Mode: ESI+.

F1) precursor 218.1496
Abundant (>40%): m/z 84.0806 [C5H10N+]
Less abundant (10-40%): m/z 89.8644; 72.0806 [C4H10N+]; 49.9062
What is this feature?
Tentative composition C9H20N3O3+. Estimated probability 0.88. Eluted at 13.5 min. Collision energy 50.

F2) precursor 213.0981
Abundant (>40%): m/z 110.0712 [C5H8N3+]
Less abundant (10-40%): m/z 156.0766 [C6H10N3O2+ (C2H3NO lost)]; 122.0712 [C6H8N3+ (C2H5NO3 lost)]
Low abundance (<10%): m/z 95.0603 [C5H7N2+]; 167.0927 [C7H11N4O+ (CH2O2 lost)]; 70.0650 [C4H8N+]; 93.0448 [C5H5N2+]; 83.0603 [C4H7N2+]; 58.0653 [C3H8N+]; 178.0608 [C8H8N3O2+ (H2O + NH3 lost)]
What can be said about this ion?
Likely Gly-his, NCC(=O)NC(Cc1cnc[nH]1)C(=O)O or a close isomer (C8H12N4O3, [M+H]+). Likely class: Carboxylic acids and derivatives. Estimated probability 0.76. Eluted at 13.5 min. Collision energy 50.
Structure candidates for C8H12N4O3 [M+H]+, most likely first: Gly-his, NCC(=O)NC(Cc1cnc[nH]1)C(=O)O, p=76% | other, p=24%

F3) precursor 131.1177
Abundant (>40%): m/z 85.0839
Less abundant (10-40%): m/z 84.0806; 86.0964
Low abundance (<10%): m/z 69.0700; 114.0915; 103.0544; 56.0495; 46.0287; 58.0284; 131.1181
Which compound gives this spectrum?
Ion formula C6H15N2O+; adduct and structure open. Much of the strong signal is not assigned to this ion. The spectrum may be mixed. Eluted at 13.5 min. Collision energy 50.

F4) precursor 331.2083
Abundant (>40%): m/z 70.0650 [C4H8N+]
Less abundant (10-40%): m/z 84.0807 [C5H10N+]; 72.0807 [C4H10N+]
Low abundance (<10%): m/z 129.1031; 94.9343; 60.0557; 133.9351; 331.2086 [C13H27N6O4+ (precursor)]; 303.0242; 76.9517
Annotation?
C13H27N6O4+; most likely C13H26N6O4 as [M+H]+. No structure assigned. A better scan would help confirm this. Estimated probability 0.93. Eluted at 13.5 min. Collision energy 50.
Structure candidates for C13H26N6O4 [M+H]+, most likely first: Arg-Val-Gly, CC(C)C(NC(=O)C(N)CCCN=C(N)N)C(=O)NCC(=O)O, p=41% | other, p=59%

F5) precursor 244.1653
Abundant (>40%): m/z 84.0807 [C5H10N+]; 70.0650 [C4H8N+]
Low abundance (<10%): m/z 147.1127 [C6H15N2O2+ (C5H7NO lost)]; 129.1023 [C6H13N2O+]; 130.0863 [C6H12NO2+]; 116.0706 [C5H10NO2+]; 56.0495; 101.1069; 239.8626; 114.9367
What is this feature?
[M+H]+ of C11H21N3O3; a weak lead is Lysylproline, NCCCCC(N)C(=O)N1CCCC1C(=O)O or something close to it. Estimated probability 0.50. Eluted at 13.5 min. Collision energy 50.
Structure candidates for C11H21N3O3 [M+H]+, most likely first: Lysylproline, NCCCCC(N)C(=O)N1CCCC1C(=O)O, p=17% | prolyllysine, NCCCCC(NC(=O)C1CCCN1)C(=O)O, p=14% | other, p=69%

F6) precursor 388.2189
Abundant (>40%): m/z 70.0650 [C4H8N+]
Less abundant (10-40%): m/z 84.0807 [C5H10N+]; 129.1020 [C6H13N2O+]; 257.9430; 310.8481; 142.0499 [C6H8NO3+]
Low abundance (<10%): m/z 135.8689; 104.0411
What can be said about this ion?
Tentative composition C16H30N5O6+. Estimated probability 0.53. Eluted at 13.5 min. Collision energy 50.

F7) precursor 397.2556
Abundant (>40%): m/z 110.0712 [C5H8N3+]; 84.0807 [C5H10N+]; 156.0764 [C6H10N3O2+]
Less abundant (10-40%): m/z 129.1025 [C6H13N2O+]
Low abundance (<10%): m/z 86.0964 [C5H12N+]
Identity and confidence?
[M+H]+ of C18H32N6O4; a weak lead is CC(C)CC(NC(=O)C(N)CCCCN)C(=O)NC(Cc1cnc[nH]1)C(=O)O or something close to it. Likely class: Polypeptides. Estimated probability 0.52. Eluted at 13.5 min. Collision energy 50.
Structure candidates for C18H32N6O4 [M+H]+, most likely first: CC(C)CC(NC(=O)C(N)CCCCN)C(=O)NC(Cc1cnc[nH]1)C(=O)O, p=7% | CCC(C)C(NC(=O)C(N)CCCCN)C(=O)NC(Cc1cnc[nH]1)C(=O)O, p=7% | other, p=86%

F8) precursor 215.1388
Abundant (>40%): m/z 70.0650 [C4H8N+]
Low abundance (<10%): m/z 72.0804; 132.0646; 215.1389 [C10H19N2O3+ (precursor)]
Which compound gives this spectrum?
Likely H-Pro-Val-OH, CC(C)C(NC(=O)C1CCCN1)C(=O)O or a close isomer (C10H18N2O3, [M+H]+). Estimated probability 0.78. Eluted at 13.5 min. Collision energy 50.
Structure candidates for C10H18N2O3 [M+H]+, most likely first: H-Pro-Val-OH, CC(C)C(NC(=O)C1CCCN1)C(=O)O, p=78% | other, p=22%

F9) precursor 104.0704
Abundant (>40%): m/z 56.0494 [C3H6N+ (CH4O2 lost)]; 61.0105
Low abundance (<10%): m/z 87.0999; 58.0652 [C3H8N+ (CH2O2 lost)]; 57.0335 [C3H5O+ (CH5NO lost)]; 104.0703 [C4H10NO2+ (precursor)]; 74.0602 [C3H8NO+ (CH2O lost)]
Best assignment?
C4H10NO2+; most likely C4H9NO2 as [M+H]+. No structure assigned. Estimated probability 0.86. Eluted at 13.5 min. Collision energy 50.
Structure candidates for C4H9NO2 [M+H]+, most likely first: (3-aminooxetan-3-yl)methanol, NC1(CO)COC1, p=11% | other, p=89%

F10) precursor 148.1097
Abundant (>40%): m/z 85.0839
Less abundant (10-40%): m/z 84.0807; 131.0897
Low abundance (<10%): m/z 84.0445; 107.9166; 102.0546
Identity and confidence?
Low-mass fragments fit 84.0807 C5H10N+. The spectrum may be mixed. Eluted at 13.5 min. Collision energy 50.

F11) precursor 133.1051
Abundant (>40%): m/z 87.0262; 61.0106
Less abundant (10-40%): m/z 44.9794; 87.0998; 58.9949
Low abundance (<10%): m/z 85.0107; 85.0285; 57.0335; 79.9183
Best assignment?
Ion formula C6H14NO2+; adduct and structure open. What was isolated is the M+1 isotope of that ion. The spectrum may be mixed. Eluted at 13.5 min. Collision energy 50.

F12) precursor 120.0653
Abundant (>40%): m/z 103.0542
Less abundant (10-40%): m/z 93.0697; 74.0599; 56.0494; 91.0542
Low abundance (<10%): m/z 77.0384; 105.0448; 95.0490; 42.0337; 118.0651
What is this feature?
Ion formula C4H10NO3+; adduct and structure open. The spectrum may be mixed. Eluted at 13.5 min. Collision energy 50.

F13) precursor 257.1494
Abundant (>40%): m/z 98.0963 [C6H12N+]; 110.0710
Less abundant (10-40%): m/z 84.0809 [C5H10N+]; 98.0602 [C5H8NO+]; 223.1444; 70.0652 [C4H8N+]; 139.0875; 156.0773
Low abundance (<10%): m/z 211.1424; 239.2809
Which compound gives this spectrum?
C12H21N2O4+; most likely C12H20N2O4 as [M+H]+. No structure assigned. Estimated probability 0.71. The spectrum may be mixed. Eluted at 13.5 min. Collision energy 50.
Structure candidates for C12H20N2O4 [M+H]+, most likely first: CCC(C)C(NC(=O)CN1CCCC1=O)C(=O)O, p=10% | CC(C)CC(NC(=O)C1CCCN1C=O)C(=O)O (in silico), p=6% | CCC(C)C(NC(=O)C1CCCN1C=O)C(=O)O (in silico), p=5% | CC(C)CC(NC(=O)CN1CCCC1=O)C(=O)O, p=3% | other, p=76%

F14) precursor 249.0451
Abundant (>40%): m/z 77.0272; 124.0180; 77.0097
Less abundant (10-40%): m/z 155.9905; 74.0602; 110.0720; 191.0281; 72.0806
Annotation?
Not annotated. Eluted at 13.5 min. Collision energy 50.

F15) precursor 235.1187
Abundant (>40%): m/z 110.0710 [C5H8N3+ histidine immonium]; 235.1193 [C11H15N4O2+ (precursor)]
Less abundant (10-40%): m/z 70.0651 [C4H8N+ pyrrolinium (proline/pyrrolidine immonium)]; 79.1039
What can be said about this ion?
Likely Cyclo(his-pro), O=C1C(Cc2cnc[nH]2)N=C(O)C2CCCN12 (C11H14N4O2, [M+H]+). Estimated probability 0.88. Eluted at 13.5 min. Collision energy 50.
Structure candidates, most likely first: Cyclo(his-pro), O=C1C(Cc2cnc[nH]2)N=C(O)C2CCCN12 as [M+H]+, p=88% | Pro-His, O=C(O)C(Cc1cnc[nH]1)NC(=O)C1CCCN1 as [M+H-H2O]+, p=5% | other, p=7%

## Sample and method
Organism or sample type: Escherichia coli
Instrument: Thermo Orbitrap Exploris 240
Material: culture supernatant
Strain: clinical isolate
Treatment: untreated growth control
Time: 2 h
This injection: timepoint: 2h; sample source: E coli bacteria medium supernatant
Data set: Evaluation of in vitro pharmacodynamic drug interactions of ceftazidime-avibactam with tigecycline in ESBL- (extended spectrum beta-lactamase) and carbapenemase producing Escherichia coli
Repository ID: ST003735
